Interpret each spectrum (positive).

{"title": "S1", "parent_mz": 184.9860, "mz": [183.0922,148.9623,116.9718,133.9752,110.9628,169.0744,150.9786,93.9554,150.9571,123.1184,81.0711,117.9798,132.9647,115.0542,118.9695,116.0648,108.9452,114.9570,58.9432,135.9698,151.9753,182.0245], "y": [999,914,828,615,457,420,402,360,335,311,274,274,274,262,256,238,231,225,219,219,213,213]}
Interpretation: Reads as inorganic or metal-containing ion. Elutes at 15.5 min.

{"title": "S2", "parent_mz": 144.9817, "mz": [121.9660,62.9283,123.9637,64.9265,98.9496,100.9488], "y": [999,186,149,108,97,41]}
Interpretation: Reads as inorganic or metal-containing ion. Elutes at 15.5 min.

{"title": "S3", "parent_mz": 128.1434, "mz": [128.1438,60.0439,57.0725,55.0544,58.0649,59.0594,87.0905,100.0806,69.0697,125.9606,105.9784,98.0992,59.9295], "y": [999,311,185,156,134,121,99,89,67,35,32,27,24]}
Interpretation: Composition C8H18N+; not identified further. A better scan would help confirm this. Elutes at 15.5 min.

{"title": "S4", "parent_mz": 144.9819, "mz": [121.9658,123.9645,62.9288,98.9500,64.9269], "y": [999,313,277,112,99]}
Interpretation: Reads as inorganic or metal-containing ion. Elutes at 15.5 min.

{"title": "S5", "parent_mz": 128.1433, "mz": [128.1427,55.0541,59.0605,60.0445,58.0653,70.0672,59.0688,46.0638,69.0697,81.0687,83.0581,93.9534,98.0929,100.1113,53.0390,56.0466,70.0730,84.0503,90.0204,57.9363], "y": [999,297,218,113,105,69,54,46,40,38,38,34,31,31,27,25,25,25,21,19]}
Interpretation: Composition C8H18N+; not identified further. A better scan would help confirm this. Elutes at 15.5 min.

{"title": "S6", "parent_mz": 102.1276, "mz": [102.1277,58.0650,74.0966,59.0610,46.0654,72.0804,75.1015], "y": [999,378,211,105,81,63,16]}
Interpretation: [M+H]+ of C6H15N, probably Triethylamine, CCN(CC)CC. Class: Organonitrogen compounds. Elutes at 15.6 min.
Candidates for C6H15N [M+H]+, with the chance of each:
- Triethylamine, CCN(CC)CC: 82%
- something else: 18%
Peaks:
- 102.1277 = precursor
- 74.0966 = C4H12N+ (loss of C2H4)
- 72.0804 = C4H10N+ (loss of C2H6)
- 58.0650 = C3H8N+ (loss of C3H8)
- 46.0654 = C2H8N+ (loss of C4H8)

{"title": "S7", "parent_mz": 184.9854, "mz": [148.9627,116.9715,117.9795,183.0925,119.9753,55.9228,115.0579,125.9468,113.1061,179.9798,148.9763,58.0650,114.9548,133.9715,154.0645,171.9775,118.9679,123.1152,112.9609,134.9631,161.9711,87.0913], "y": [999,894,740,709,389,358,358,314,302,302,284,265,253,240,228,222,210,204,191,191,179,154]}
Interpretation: Reads as inorganic or metal-containing ion. Elutes at 15.6 min.

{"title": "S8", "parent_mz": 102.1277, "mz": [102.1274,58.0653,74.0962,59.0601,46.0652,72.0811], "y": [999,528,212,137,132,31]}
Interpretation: [M+H]+ of C6H15N, probably Triethylamine, CCN(CC)CC. Class: Organonitrogen compounds. Elutes at 15.6 min.
Candidates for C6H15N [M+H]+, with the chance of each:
- Triethylamine, CCN(CC)CC: 82%
- something else: 18%
Peaks:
- 102.1274 = precursor
- 74.0962 = C4H12N+ (loss of C2H4)
- 72.0811 = C4H10N+ (loss of C2H6)
- 58.0653 = C3H8N+ (loss of C3H8)
- 46.0652 = C2H8N+ (loss of C4H8)

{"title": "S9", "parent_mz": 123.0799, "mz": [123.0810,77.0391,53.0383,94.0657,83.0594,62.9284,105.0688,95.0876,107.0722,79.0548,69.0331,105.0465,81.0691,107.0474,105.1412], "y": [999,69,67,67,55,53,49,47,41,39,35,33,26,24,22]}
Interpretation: Composition C8H11O+; not identified further. Elutes at 15.6 min.

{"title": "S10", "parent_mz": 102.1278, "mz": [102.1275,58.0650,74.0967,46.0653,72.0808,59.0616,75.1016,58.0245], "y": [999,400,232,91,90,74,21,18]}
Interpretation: [M+H]+ of C6H15N, probably Triethylamine, CCN(CC)CC. Elutes at 15.6 min.
Candidates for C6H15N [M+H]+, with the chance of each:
- Triethylamine, CCN(CC)CC: 82%
- something else: 18%
Peaks:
- 102.1275 = precursor
- 74.0967 = C4H12N+ (loss of C2H4)
- 72.0808 = C4H10N+ (loss of C2H6)
- 58.0650 = C3H8N+ (loss of C3H8)
- 46.0653 = C2H8N+ (loss of C4H8)

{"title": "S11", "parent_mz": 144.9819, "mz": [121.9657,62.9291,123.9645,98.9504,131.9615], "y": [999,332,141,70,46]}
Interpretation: Reads as inorganic or metal-containing ion. Elutes at 15.6 min.

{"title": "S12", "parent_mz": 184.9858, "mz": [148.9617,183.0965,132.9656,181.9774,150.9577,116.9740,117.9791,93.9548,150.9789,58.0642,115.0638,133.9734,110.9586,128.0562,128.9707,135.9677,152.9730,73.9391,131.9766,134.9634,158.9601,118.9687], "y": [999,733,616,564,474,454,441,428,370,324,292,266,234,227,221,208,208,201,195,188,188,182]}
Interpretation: Reads as inorganic or metal-containing ion. Elutes at 15.7 min.

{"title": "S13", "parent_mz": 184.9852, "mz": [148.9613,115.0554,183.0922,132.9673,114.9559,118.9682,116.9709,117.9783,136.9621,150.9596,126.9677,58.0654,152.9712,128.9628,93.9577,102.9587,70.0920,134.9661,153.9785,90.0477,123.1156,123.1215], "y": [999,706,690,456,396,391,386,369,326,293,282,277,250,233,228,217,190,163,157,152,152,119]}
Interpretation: Reads as inorganic or metal-containing ion. Elutes at 15.7 min.

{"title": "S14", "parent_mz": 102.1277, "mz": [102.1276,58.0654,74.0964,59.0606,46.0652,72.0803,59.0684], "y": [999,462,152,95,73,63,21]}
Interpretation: [M+H]+ of C6H15N, probably Triethylamine, CCN(CC)CC. Class: Organonitrogen compounds. Elutes at 15.7 min.
Candidates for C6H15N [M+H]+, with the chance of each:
- Triethylamine, CCN(CC)CC: 82%
- something else: 18%
Peaks:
- 102.1276 = precursor
- 74.0964 = C4H12N+ (loss of C2H4)
- 72.0803 = C4H10N+ (loss of C2H6)
- 58.0654 = C3H8N+ (loss of C3H8)
- 46.0652 = C2H8N+ (loss of C4H8)

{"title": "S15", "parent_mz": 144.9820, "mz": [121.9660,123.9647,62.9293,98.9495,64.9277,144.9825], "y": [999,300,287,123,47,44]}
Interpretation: Reads as inorganic or metal-containing ion. Elutes at 15.7 min.

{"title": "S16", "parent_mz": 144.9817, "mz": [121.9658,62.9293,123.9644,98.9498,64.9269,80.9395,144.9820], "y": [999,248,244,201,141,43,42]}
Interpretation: Reads as inorganic or metal-containing ion. Elutes at 15.7 min.

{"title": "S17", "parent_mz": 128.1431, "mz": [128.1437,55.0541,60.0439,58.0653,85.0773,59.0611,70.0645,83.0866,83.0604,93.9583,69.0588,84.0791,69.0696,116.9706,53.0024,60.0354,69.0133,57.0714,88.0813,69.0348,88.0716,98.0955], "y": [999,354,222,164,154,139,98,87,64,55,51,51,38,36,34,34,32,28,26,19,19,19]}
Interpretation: Composition C8H18N+; not identified further. A better scan would help confirm this. Elutes at 15.7 min.

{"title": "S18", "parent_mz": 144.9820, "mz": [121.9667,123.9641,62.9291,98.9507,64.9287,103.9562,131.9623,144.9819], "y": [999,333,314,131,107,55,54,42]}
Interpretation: Reads as inorganic or metal-containing ion. Elutes at 15.7 min.

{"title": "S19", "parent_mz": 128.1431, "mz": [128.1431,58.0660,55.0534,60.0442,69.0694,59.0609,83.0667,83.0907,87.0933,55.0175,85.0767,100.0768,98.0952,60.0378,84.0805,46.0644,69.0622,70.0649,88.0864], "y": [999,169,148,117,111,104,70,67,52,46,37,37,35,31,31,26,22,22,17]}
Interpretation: Composition C8H18N+; not identified further. A better scan would help confirm this. Elutes at 15.7 min.

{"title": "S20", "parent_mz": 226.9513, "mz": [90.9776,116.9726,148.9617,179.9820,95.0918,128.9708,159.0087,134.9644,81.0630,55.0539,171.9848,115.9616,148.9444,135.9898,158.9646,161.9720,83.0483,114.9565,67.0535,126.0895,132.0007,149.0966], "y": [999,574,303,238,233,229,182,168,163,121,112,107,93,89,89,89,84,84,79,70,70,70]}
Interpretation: Reads as inorganic or metal-containing ion. Elutes at 15.7 min.

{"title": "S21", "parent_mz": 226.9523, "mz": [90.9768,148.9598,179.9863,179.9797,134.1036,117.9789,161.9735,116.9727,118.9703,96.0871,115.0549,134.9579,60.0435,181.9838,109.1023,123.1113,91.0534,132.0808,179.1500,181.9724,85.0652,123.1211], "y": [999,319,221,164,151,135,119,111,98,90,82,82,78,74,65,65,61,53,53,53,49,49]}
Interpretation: Reads as inorganic or metal-containing ion. Elutes at 15.8 min.

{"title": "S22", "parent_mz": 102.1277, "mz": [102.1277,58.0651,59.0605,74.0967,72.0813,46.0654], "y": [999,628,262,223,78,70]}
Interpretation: [M+H]+ of C6H15N, probably Triethylamine, CCN(CC)CC. Elutes at 15.8 min.
Candidates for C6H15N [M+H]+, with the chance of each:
- Triethylamine, CCN(CC)CC: 82%
- something else: 18%
Peaks:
- 102.1277 = precursor
- 74.0967 = C4H12N+ (loss of C2H4)
- 72.0813 = C4H10N+ (loss of C2H6)
- 58.0651 = C3H8N+ (loss of C3H8)
- 46.0654 = C2H8N+ (loss of C4H8)

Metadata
Organism: Dictyotales
Mass spectrometer: UHPLC-ESI-MS qTof
Preparation in this study: Algal samples extracted, analysed by UHPLC-ESI-qTOF MS/MS.
Data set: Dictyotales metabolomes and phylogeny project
